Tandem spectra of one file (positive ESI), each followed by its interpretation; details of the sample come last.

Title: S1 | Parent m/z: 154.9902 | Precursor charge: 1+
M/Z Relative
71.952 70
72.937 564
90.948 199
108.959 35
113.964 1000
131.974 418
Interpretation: Reads as inorganic or metal-containing ion. (p = 0.80). Eluted at 3.8 min.

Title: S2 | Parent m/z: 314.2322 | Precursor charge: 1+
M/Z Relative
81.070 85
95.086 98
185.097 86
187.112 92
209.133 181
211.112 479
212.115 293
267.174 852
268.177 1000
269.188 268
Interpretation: Composition C17H32NO4+; not identified further. A better scan would help confirm this. Much of the strong signal is not assigned to this ion. Eluted at 3.8 min.

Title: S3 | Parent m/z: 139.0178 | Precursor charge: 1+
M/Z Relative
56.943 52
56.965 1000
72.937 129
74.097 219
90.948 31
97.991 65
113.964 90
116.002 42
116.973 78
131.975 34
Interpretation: Reads as inorganic or metal-containing ion. (p = 0.80). Eluted at 3.8 min.

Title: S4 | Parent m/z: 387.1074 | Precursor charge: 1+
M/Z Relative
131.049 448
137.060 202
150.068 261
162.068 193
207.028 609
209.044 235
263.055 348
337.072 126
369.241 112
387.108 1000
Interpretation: Likely Cleomiscosin A, COc1cc(C2Oc3c(OC)cc4ccc(=O)oc4c3OC2CO)ccc1O or a close isomer (C20H18O8, [M+H]+). (p = 0.88). Eluted at 3.8 min.
Possible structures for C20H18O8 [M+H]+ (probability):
  0.13 Cleomiscosin B, COc1cc(C2Oc3c(c(OC)cc4ccc(=O)oc34)OC2CO)ccc1O
  0.12 Cleomiscosin A, COc1cc(C2Oc3c(OC)cc4ccc(=O)oc4c3OC2CO)ccc1O
  0.75 none of these
Peaks:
  m/z 131.049 C9H7O+
  m/z 137.060 C8H9O2+
  m/z 150.068 C9H10O2+•
  m/z 162.068 C10H10O2+•
  m/z 207.028 C10H7O5+ (C10H12O3 lost)
  m/z 209.044 C10H9O5+ (C10H10O3 lost)
  m/z 263.055 C13H11O6+ (C7H8O2 lost)
  m/z 337.072 C19H13O6+ (CH6O2 lost)
  m/z 387.108 C20H19O8+ (precursor)

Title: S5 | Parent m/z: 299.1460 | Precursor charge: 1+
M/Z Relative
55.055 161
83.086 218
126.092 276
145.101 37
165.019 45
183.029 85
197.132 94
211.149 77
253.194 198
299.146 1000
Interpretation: Small ions: 145.101 C11H13+, 83.086 C6H11+, 55.055 C4H7+. Eluted at 3.8 min.

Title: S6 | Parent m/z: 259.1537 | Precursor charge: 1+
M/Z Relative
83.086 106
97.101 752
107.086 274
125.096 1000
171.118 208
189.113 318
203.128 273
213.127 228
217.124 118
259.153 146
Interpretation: Likely formula C13H22O5 ([M+H]+, ion C13H23O5+). (p = 0.83). Eluted at 3.8 min.
Possible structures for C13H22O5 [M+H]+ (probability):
  0.05 COC(=O)CCCCCCCC(=O)OCC1CO1 (in silico)
  0.04 9-[(3-methyloxiran-2-yl)methoxy]-9-oxononanoic acid, CC1OC1COC(=O)CCCCCCCC(=O)O
  0.03 10-(oxiran-2-ylmethoxy)-10-oxodecanoic acid, O=C(O)CCCCCCCCC(=O)OCC1CO1
  0.88 none of these
Peaks:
  m/z 83.086 C6H11+ (C7H12O5 lost)
  m/z 97.101 C7H13+ (C6H10O5 lost)
  m/z 107.086 C8H11+ (C5H12O5 lost)
  m/z 125.096 C8H13O+ (C5H10O4 lost)
  m/z 189.113 C9H17O4+ (C4H6O lost)
  m/z 203.128 C10H19O4+ (C3H4O lost)
  m/z 259.153 C13H23O5+ (precursor)

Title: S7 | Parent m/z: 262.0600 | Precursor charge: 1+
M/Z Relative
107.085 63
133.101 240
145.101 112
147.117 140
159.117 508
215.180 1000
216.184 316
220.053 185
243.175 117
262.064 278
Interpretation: Unknown. Eluted at 3.9 min.

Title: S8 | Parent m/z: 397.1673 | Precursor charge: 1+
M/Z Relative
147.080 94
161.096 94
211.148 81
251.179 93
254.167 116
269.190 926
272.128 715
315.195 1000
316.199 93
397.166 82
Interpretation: Unknown. Eluted at 3.9 min.

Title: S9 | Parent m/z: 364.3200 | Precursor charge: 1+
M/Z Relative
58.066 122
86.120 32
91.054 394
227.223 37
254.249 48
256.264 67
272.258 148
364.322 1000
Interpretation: Tentatively benzoxonium chloride, CCCCCCCCCCCC[N+](CCO)(CCO)Cc1ccccc1 or a related isomer (C23H42NO2, [M]+). (p = 0.59). Eluted at 3.9 min.
Possible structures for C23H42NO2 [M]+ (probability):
  0.59 benzoxonium chloride, CCCCCCCCCCCC[N+](CCO)(CCO)Cc1ccccc1
  0.06 C[N+](C)(CCCCCCCCCCCCC(O)CO)Cc1ccccc1 (in silico)
  0.35 none of these
Peaks:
  m/z 58.066 C3H8N+
  m/z 91.054 C7H7+
  m/z 254.249 C16H32NO+ (C7H10O lost)
  m/z 256.264 C16H34NO+ (C7H8O lost)
  m/z 272.258 C16H34NO2+ (C7H8 lost)
  m/z 364.322 C23H42NO2+ (precursor)

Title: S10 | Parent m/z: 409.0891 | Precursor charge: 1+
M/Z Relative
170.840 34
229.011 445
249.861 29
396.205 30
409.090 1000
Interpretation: Likely formula C20H18O8 ([M+Na]+, ion C20H18NaO8+). Likely class: Coumarinolignans. (p = 0.90). Eluted at 3.9 min.
Possible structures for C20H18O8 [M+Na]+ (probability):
  0.30 Cleomiscosin A, COc1cc(C2Oc3c(OC)cc4ccc(=O)oc4c3OC2CO)ccc1O
  0.11 Cleomiscosin B, COc1cc(C2Oc3c(c(OC)cc4ccc(=O)oc34)OC2CO)ccc1O
  0.06 COc1cc(C2Oc3c(c(CO)cc4ccc(=O)oc34)OC2CO)ccc1O
  0.04 COc1cc(C2Oc3c(CO)cc4ccc(=O)oc4c3OC2CO)ccc1O
  0.03 COc1cc(O)cc(C2Oc3c(c(OC)cc4ccc(=O)oc34)OC2CO)c1
  0.46 none of these
Peaks:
  m/z 229.011 C10H6NaO5+ (C10H12O3 lost)
  m/z 409.090 C20H18NaO8+ (precursor)

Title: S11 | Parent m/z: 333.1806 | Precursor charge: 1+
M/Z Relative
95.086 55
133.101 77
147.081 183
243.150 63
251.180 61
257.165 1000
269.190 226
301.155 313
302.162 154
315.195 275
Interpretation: Likely formula C18H24N2O4 ([M+H]+, ion C18H25N2O4+). (p = 0.71). Eluted at 3.9 min.
Peaks:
  m/z 95.086 C7H11+
  m/z 133.101 C10H13+
  m/z 147.081 C10H11O+ (C8H14N2O3 lost)
  m/z 243.150 C15H19N2O+ (C3H6O3 lost)
  m/z 257.165 C16H21N2O+ (C2H4O3 lost)
  m/z 301.155 C17H21N2O3+ (CH4O lost)
  m/z 302.162 C17H22N2O3+•

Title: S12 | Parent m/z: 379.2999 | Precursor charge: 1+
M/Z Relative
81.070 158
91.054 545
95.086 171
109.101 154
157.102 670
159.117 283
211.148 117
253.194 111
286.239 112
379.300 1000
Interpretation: Ion formula probably C27H39O+. (p = 0.85). Eluted at 3.9 min.
Possible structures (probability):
  0.20 CC12CCC(O)CC1=CCC1C2CCC2(C)C(CCc3ccccc3)CCC12 as [M+H]+
  0.11 CC(CCC(=O)C(C)(C)O)C1CCC2C3=CC=C4CC(O)CCC4(C)C3CCC21C as [M+H-2H2O]+
  0.10 CC(CCCC(C)C1CCC2C3=CC=C4CC(O)CCC4(C)C3CCC21C)C(=O)O as [M+H-2H2O]+
  0.10 diosgenin, CC1CCC2(OC1)OC1CC3C4CC=C5CC(O)CCC5(C)C4CCC3(C)C1C2C as [M+H-2H2O]+
  0.49 none of these
Peaks:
  m/z 81.070 C6H9+
  m/z 91.054 C7H7+
  m/z 95.086 C7H11+
  m/z 109.101 C8H13+
  m/z 157.102 C12H13+
  m/z 159.117 C12H15+
  m/z 211.148 C16H19+ (C11H20O lost)
  m/z 379.300 C27H39O+ (precursor)

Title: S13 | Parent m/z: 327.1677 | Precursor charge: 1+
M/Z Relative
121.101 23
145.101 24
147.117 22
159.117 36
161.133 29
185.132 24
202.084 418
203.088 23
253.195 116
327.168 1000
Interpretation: Small ions: 161.133 C12H17+, 159.117 C12H15+, 147.117 C11H15+, 145.101 C11H13+, 121.101 C9H13+. Eluted at 3.9 min.

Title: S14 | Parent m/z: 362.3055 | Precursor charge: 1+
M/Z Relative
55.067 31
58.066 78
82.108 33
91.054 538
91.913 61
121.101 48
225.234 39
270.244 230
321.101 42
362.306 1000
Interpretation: Likely C[N+](C)(CCCCCCCCCCCCCC(=O)O)Cc1ccccc1 or a close isomer (C23H40NO2, [M]+). Likely class: Benzene and substituted derivatives. (p = 0.75). Eluted at 3.9 min.
Possible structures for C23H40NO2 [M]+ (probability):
  0.75 C[N+](C)(CCCCCCCCCCCCCC(=O)O)Cc1ccccc1
  0.25 none of these
Peaks:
  m/z 58.066 C3H8N+
  m/z 91.054 C7H7+
  m/z 121.101 C9H13+
  m/z 270.244 C16H32NO2+ (C7H8 lost)
  m/z 362.306 C23H40NO2+ (precursor)

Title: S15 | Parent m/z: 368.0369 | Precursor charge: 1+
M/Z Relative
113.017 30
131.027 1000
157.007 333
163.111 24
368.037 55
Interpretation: Likely 5'-hydroxymethyl-5'-desmethylmeloxicam, CN1C(C(=O)Nc2ncc(CO)s2)=C(O)c2ccccc2S1(=O)=O (C14H13N3O5S2, [M+H]+). (p = 0.70). Eluted at 3.9 min.
Possible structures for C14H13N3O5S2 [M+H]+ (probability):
  0.70 5'-hydroxymethyl-5'-desmethylmeloxicam, CN1C(C(=O)Nc2ncc(CO)s2)=C(O)c2ccccc2S1(=O)=O
  0.04 Cc1cnc(N(O)C(=O)C2=C(O)c3ccccc3S(=O)(=O)N2C)s1
  0.26 none of these
Peaks:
  m/z 131.027 C4H7N2OS+ (piece *Nc1ncc(CO)s1)
  m/z 157.007 C5H5N2O2S+ (piece *C(=O)Nc1ncc(CO)s1)
  m/z 368.037 C14H14N3O5S2+ (precursor)

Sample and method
Sample origin: Rattus norvegicus
MS platform: Q Exactive
Preparation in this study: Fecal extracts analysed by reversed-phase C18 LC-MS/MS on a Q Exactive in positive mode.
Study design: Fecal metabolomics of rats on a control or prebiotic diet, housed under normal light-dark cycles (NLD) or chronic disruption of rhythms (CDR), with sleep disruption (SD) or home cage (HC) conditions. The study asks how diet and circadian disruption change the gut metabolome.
Material: feces
Treatment: control diet
Setting: chronic disruption of rhythms
Dataset: ONR Primary - Rat - fecal
Tags: ONR, Stool, metabolomics, sleep, GNPS
Repository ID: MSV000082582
